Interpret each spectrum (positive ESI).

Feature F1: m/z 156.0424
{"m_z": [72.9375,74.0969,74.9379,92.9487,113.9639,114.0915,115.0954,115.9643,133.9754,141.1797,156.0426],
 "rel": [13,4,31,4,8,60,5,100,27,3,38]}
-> Reads as inorganic or metal-containing ion. Elutes at 549 s.

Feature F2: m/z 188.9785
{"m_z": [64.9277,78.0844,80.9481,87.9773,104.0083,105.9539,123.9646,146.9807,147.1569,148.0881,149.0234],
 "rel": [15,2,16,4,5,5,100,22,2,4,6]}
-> Reads as inorganic or metal-containing ion. Elutes at 550 s.

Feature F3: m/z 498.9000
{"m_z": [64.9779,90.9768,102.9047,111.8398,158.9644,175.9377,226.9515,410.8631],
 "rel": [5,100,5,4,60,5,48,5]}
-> Probably not a sample metabolite as such: salt cluster ion, C7H3O10F6Na6+. Elutes at 553 s.

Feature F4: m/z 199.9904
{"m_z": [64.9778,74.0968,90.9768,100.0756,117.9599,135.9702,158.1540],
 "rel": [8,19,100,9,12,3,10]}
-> Reads as inorganic or metal-containing ion. Elutes at 554 s.

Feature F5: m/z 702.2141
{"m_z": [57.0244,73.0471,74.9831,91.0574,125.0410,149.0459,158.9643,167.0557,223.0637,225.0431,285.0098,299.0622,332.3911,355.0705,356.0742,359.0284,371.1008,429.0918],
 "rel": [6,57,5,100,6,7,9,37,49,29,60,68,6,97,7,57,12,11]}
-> Reads as siloxane background ion. Elutes at 556 s.

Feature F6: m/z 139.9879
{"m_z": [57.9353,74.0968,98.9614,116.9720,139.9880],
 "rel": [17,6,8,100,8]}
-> Reads as inorganic or metal-containing ion. This scan alone may not settle the call. Elutes at 558 s.

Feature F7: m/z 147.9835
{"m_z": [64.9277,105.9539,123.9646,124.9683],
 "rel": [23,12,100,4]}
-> Reads as inorganic or metal-containing ion. Elutes at 560 s.

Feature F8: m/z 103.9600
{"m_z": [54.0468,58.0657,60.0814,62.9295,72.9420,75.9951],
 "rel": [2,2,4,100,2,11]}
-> Reads as inorganic or metal-containing ion. This scan alone may not settle the call. Elutes at 561 s.

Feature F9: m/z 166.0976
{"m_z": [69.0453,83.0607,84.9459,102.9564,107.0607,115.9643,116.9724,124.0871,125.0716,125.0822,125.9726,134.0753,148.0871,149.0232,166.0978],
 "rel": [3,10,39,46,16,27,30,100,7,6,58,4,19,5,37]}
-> Likely formula C8H11N3O ([M+H]+, ion C8H12N3O+). Some main peaks are unassigned, so the spectrum may be mixed. Elutes at 562 s.

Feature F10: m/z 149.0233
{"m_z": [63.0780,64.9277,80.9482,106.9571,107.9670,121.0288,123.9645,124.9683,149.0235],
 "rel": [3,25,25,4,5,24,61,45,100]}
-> The ion is C8H5O3+. This scan alone may not settle the call. Elutes at 567 s.

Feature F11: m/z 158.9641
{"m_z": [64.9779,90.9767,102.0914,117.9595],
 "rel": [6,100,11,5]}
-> Reads as inorganic or metal-containing ion. Elutes at 568 s.

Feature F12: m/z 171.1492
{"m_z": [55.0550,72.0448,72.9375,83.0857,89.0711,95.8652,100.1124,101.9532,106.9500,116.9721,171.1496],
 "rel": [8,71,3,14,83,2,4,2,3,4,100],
 "ion": ["C4H7+","C3H6NO+ (C6H13N lost)","","C6H11+ (C3H8N2O lost)","C3H9N2O+ (C6H10 lost)","","C6H14N+ (C3H5NO lost)","","","","C9H19N2O+ precursor"]}
-> Likely formula C9H18N2O ([M+H]+, ion C9H19N2O+). Elutes at 569 s.
Ranked candidates for C9H18N2O [M+H]+: 3-Cyclohexyl-1,1-dimethylurea, CN(C)C(=O)NC1CCCCC1: 28% | something else: 72%

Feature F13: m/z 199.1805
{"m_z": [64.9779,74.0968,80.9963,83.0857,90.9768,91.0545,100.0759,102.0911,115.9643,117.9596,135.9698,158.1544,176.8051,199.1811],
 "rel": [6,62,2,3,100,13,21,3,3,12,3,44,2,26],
 "ion": ["","C4H12N+","","","","C7H7+","C5H10NO+ (C6H13N lost)","","","","","C9H20NO+ (C2H3N lost)","","C11H23N2O+ precursor"]}
-> Tentative composition C11H23N2O+. Class: Organic carbonic acids and derivatives. Elutes at 573 s.

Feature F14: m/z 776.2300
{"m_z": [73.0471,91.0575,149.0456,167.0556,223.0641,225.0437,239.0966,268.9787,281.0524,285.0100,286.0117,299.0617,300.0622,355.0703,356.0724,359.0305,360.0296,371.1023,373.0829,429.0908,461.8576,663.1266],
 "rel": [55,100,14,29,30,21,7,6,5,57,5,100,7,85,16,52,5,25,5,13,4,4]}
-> Reads as siloxane background ion. Elutes at 576 s.

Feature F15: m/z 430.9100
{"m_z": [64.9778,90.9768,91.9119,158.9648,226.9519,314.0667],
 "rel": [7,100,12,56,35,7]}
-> Reads as inorganic or metal-containing ion. Elutes at 577 s.

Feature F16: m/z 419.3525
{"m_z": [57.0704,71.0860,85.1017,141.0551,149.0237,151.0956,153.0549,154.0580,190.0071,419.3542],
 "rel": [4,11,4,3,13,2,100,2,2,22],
 "ion": ["","C5H11+","C6H13+","","","","C8H9O3+","","","C27H47O3+ precursor"]}
-> Likely formula C27H46O3 ([M+H]+, ion C27H47O3+). Elutes at 578 s.
Ranked candidates for C27H46O3 [M+H]+: CCCCCCCCCCCCCCCCCCCCC1=CC(=O)C=C(OC)C1=O (in silico): 8% | COc1c(O)cc(O)cc1CCC(C)CCCC(C)CCCC(C)CCC=C(C)C: 4% | something else: 88%

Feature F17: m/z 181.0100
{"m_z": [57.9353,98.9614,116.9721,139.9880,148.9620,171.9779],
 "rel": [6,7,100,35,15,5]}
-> Reads as inorganic or metal-containing ion. Elutes at 579 s.

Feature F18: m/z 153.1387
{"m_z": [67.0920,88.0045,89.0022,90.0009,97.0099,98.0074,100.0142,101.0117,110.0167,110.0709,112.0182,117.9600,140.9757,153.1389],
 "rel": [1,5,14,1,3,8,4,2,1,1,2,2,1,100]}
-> Tentative composition C9H17N2+. Another ion of the same compound would help confirm this. Elutes at 582 s.

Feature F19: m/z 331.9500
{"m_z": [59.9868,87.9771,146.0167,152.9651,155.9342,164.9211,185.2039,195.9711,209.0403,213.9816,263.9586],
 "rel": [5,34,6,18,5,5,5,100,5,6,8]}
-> Reads as inorganic or metal-containing ion. Elutes at 584 s.

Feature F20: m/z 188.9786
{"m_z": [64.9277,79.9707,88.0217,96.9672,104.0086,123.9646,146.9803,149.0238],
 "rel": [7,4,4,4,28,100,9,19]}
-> Reads as inorganic or metal-containing ion. This scan alone may not settle the call. Elutes at 585 s.

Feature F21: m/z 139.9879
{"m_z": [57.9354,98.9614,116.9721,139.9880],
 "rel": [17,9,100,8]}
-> Reads as inorganic or metal-containing ion. Elutes at 588 s.

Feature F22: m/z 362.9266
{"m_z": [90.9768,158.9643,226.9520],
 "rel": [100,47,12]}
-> Probably not a sample metabolite as such: salt cluster ion, C5H5O10Na6+. Elutes at 596 s.

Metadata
Sample origin: Rattus norvegicus
Mass spectrometer: Q Exactive
Preparation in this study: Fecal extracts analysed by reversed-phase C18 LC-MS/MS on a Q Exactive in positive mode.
Treatment: prebiotic diet
Material: feces
Setting: normal light-dark cycle
Study: ONR Primary - Rat - fecal
Keywords: ONR, Stool, metabolomics, sleep, GNPS
